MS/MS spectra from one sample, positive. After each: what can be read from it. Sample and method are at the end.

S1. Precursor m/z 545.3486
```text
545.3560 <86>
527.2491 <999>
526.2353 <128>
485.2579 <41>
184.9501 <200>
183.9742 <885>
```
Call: Tentative composition C31H50N2O4P+. This ion alone may not settle the call. Some main peaks are unassigned, so the spectrum may be mixed. Retention 6.3 min.

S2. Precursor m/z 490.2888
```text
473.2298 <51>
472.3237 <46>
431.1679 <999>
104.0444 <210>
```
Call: The ion is C22H46NNaO7P+. This scan alone may not settle the call. Some main peaks are unassigned, so the spectrum may be mixed. Retention 6.3 min.

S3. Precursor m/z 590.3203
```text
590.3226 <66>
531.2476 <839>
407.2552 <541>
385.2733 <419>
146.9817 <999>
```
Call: Tentatively the lipid LPC 22:6 (C30H50NO7P, [M+Na]+). Retention 6.4 min.
Assigned peaks: 146.9817 C2H5NaO4P+; 385.2733 C25H37O3+; 531.2476 C27H41NaO7P+ (C3H9N lost); 590.3226 C30H50NNaO7P+ (precursor)

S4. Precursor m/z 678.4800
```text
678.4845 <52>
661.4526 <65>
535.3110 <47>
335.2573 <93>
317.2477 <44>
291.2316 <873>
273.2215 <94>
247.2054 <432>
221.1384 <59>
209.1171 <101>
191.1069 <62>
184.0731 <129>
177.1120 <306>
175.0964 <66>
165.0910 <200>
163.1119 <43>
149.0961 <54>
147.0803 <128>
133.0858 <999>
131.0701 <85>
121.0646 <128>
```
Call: [M+NH4]+ of C35H64O11; a weak lead is CCCCCCCCCc1ccc(OCCOCCOCCOCCOCCOCCOCCOCCOCCOCCO)cc1 or something close to it. Likely class: Phenol ethers. Retention 6.5 min.
Assigned peaks: 121.0646 C8H9O+; 131.0701 C6H11O3+; 133.0858 C6H13O3+; 147.0803 C10H11O+; 149.0961 C10H13O+; 163.1119 C11H15O+; 165.0910 C10H13O2+; 175.0964 C8H15O4+; 177.1120 C8H17O4+; 184.0731 C9H12O4+•; 191.1069 C12H15O2+; 209.1171 C12H17O3+; 221.1384 C10H21O5+; 247.2054 C17H27O+; 273.2215 C19H29O+; 291.2316 C19H31O2+; 317.2477 C21H33O2+; 335.2573 C21H35O3+; 535.3110 C26H47O11+ (C9H21N lost); 661.4526 C35H65O11+ (NH3 lost); 678.4845 C35H68NO11+ (precursor)
Chance of each structure for C35H64O11 [M+NH4]+: CCCCCCCCCc1ccc(OCCOCCOCCOCCOCCOCCOCCOCCOCCOCCO)cc1 (0.34); CC(C)CC(C)CC(C)c1ccc(OCCOCCOCCOCCOCCOCCOCCOCCOCCOCCO)cc1 (0.06); CCC(C)CCC(CC)c1ccc(OCCOCCOCCOCCOCCOCCOCCOCCOCCOCCO)cc1 (0.06); CCCCCCC(C)(C)c1ccc(OCCOCCOCCOCCOCCOCCOCCOCCOCCOCCO)cc1 (0.04); CC(C)CCCCCCc1ccc(OCCOCCOCCOCCOCCOCCOCCOCCOCCOCCO)cc1 (0.03); not listed (0.47)

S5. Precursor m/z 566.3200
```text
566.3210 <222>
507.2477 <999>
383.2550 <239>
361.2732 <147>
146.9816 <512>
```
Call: Likely the lipid LPC 20:4 (C28H50NO7P, [M+Na]+). Retention 6.6 min.
Assigned peaks: 146.9816 C2H5NaO4P+; 361.2732 C23H37O3+; 507.2477 C25H41NaO7P+ (C3H9N lost); 566.3210 C28H50NNaO7P+ (precursor)

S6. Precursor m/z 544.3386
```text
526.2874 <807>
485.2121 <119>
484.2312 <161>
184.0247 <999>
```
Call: The ion is C28H51NO7P+. This scan alone may not settle the call. Some main peaks are unassigned, so the spectrum may be mixed. Retention 6.6 min.

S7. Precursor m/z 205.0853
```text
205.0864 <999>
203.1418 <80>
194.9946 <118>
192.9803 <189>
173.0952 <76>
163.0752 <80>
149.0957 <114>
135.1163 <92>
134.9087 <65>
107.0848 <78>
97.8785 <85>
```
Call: Tentative composition C12H13O3+. This scan alone may not settle the call. Retention 6.7 min.

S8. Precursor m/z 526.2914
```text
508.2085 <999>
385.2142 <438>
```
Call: Tentative composition C27H45NO7P+. This scan alone may not settle the call. Some main peaks are unassigned, so the spectrum may be mixed. Retention 6.7 min.

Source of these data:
Organism: Homo sapiens
Mass spectrometer: LTQ Velos ETD
Material: blood plasma
Method: LC-MS/MS lipidomics positive mode
Clinical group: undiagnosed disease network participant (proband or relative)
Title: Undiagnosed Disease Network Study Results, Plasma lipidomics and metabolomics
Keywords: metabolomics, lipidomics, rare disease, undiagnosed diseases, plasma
